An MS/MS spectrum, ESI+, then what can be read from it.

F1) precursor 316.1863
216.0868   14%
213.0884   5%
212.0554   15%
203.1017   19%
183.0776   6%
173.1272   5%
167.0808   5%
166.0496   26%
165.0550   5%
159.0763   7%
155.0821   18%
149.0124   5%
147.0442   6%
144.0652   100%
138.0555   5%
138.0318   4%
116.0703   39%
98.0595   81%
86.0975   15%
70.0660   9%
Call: Likely formula C14H25N3O5 ([M+H]+, ion C14H26N3O5+). This scan alone may not settle the call. Elutes at 61 s.
Ranked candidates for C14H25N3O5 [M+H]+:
- Ile-Ser-Pro, CCC(C)C(N)C(=O)NC(CO)C(=O)N1CCCC1C(=O)O: 0.06
- Leu-Ser-Pro, CC(C)CC(N)C(=O)NC(CO)C(=O)N1CCCC1C(=O)O: 0.05
- none of these: 0.89
Peak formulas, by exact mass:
- 70.0660: C4H8N+
- 98.0595: C5H8NO+
- 116.0703: C5H10NO2+
- 138.0555: C7H8NO2+
- 144.0652: C6H10NO3+
- 147.0442: C9H7O2+
- 155.0821: C7H11N2O2+
- 159.0763: C6H11N2O3+
- 165.0550: C9H9O3+
- 166.0496: C8H8NO3+
- 167.0808: C8H11N2O2+
- 203.1017: C8H15N2O4+
- 216.0868: C9H14NO5+

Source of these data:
Organism: Malus domestica
Acquired on: maXis
Sample metadata: strain: Granny; material: apple cider
